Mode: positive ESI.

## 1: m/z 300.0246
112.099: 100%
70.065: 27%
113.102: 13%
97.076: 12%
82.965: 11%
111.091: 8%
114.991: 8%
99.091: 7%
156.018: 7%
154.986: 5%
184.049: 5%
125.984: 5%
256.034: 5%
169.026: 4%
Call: Fragments with one fitting formula: 99.091 C5H11N2+, 97.076 C5H9N2+, 70.065 C4H8N+. Possible markers: 70.065 (proline immonium). tR 555 s. CE 35.

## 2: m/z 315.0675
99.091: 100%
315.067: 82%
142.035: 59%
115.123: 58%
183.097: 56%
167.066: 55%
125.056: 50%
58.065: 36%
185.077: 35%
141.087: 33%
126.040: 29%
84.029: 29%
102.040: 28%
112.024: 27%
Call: Fragments with one fitting formula: 99.091 C5H11N2+, 58.065 C3H8N+. Formula candidates: C9H19N2O6S2+ (86% of fragment height). tR 560 s. CE 35.

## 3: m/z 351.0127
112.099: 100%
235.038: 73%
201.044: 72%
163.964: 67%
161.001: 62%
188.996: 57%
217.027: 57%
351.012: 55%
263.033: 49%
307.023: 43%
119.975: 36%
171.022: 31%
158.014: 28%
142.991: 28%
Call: Precursor loses CO2 to 307.023. tR 548 s. CE 35.

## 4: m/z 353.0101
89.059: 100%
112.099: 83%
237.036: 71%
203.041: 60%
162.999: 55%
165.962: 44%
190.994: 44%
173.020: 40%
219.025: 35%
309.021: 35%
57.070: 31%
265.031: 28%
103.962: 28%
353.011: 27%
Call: Fragments with one fitting formula: 89.059 C4H9O2+, 57.070 C4H9+. Possible markers: 89.059 (polyethylene glycol unit). tR 555 s. CE 35.

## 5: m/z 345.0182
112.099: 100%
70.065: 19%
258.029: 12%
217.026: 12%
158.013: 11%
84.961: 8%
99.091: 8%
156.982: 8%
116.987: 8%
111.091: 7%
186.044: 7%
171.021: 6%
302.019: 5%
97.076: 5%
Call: Fragments with one fitting formula: 111.091 C6H11N2+, 99.091 C5H11N2+, 70.065 C4H8N+. Possible markers: 70.065 (proline immonium). tR 554 s. CE 35.

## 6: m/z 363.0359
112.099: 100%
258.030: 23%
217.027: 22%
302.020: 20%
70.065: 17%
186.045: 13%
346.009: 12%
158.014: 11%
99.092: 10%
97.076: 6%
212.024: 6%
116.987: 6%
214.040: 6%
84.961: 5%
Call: Likely iron adduct ion: FeC10H17N3O8+. (p = 0.80). tR 553 s. CE 35.

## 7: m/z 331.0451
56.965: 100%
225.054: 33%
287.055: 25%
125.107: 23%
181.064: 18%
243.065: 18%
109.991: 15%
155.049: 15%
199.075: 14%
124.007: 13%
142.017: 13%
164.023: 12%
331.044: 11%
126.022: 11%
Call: Precursor loses CO2 to 287.055. Fragments with one fitting formula: 125.107 C7H13N2+. tR 560 s. CE 35.

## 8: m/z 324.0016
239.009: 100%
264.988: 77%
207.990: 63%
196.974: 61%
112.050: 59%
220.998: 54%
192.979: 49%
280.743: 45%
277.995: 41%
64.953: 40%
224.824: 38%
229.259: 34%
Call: Likely iron adduct ion: FeC8H14NO9+. A better scan would help confirm this. (p = 0.80). tR 554 s. CE 35.

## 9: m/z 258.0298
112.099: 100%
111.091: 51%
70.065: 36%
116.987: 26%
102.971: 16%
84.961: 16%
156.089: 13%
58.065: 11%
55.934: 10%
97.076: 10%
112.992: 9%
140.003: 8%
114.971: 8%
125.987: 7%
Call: No annotation. tR 553 s. CE 35.

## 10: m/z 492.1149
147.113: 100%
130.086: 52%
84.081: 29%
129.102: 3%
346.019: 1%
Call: Fragments with one fitting formula: 147.113 C6H15N2O2+, 130.086 C6H12NO2+, 84.081 C5H10N+. Possible markers: 84.081 (lysine or pipecolate immonium). tR 558 s. CE 35.

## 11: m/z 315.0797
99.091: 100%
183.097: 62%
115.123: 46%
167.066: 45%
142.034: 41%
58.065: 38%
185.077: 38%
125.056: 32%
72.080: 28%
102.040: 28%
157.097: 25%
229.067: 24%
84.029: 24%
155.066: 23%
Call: Likely EDTA, O=C(O)CN(CCN(CC(=O)O)CC(=O)O)CC(=O)O (C10H16N2O8, [M+Na]+). Another ion of the same compound would help confirm this. (p = 0.84) The spectrum may be mixed. tR 561 s. CE 35.

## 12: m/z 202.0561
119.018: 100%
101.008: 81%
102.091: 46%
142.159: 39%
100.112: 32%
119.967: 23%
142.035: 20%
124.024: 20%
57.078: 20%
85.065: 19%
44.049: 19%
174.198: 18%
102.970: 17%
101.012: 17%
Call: Precursor loses C2H4O2 to 142.035. tR 568 s. CE 35.

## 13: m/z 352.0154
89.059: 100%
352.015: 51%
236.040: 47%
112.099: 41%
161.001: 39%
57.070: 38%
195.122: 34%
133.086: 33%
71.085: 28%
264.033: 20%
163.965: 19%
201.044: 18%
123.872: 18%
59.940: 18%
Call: Fragments with one fitting formula: 133.086 C6H13O3+, 89.059 C4H9O2+, 57.070 C4H9+. Possible markers: 133.086 (polyethylene glycol unit), 89.059 (polyethylene glycol unit). tR 555 s. CE 35.

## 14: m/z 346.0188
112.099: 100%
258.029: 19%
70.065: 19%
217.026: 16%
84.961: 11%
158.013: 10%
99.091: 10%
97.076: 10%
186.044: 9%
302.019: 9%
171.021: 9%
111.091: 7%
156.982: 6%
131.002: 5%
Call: Fragments with one fitting formula: 99.091 C5H11N2+, 97.076 C5H9N2+, 70.065 C4H8N+. Possible markers: 70.065 (proline immonium). The spectrum may be mixed. tR 564 s. CE 35.

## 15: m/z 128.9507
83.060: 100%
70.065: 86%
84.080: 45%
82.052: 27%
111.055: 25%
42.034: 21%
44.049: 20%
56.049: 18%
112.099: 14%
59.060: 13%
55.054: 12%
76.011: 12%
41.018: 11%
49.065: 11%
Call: Unassigned. tR 548 s. CE 35.

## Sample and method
Organism or sample type: Homo sapiens
Instrument: Thermo Orbitrap Fusion Lumos Tribrid
Material: bone marrow serum
Method: HILIC positive
Treatment: CD19 CAR T cell therapy
Clinical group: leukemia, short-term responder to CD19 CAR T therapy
Time: day 28 after CAR T infusion
Sample: sample source: Bone marrow serum
Title: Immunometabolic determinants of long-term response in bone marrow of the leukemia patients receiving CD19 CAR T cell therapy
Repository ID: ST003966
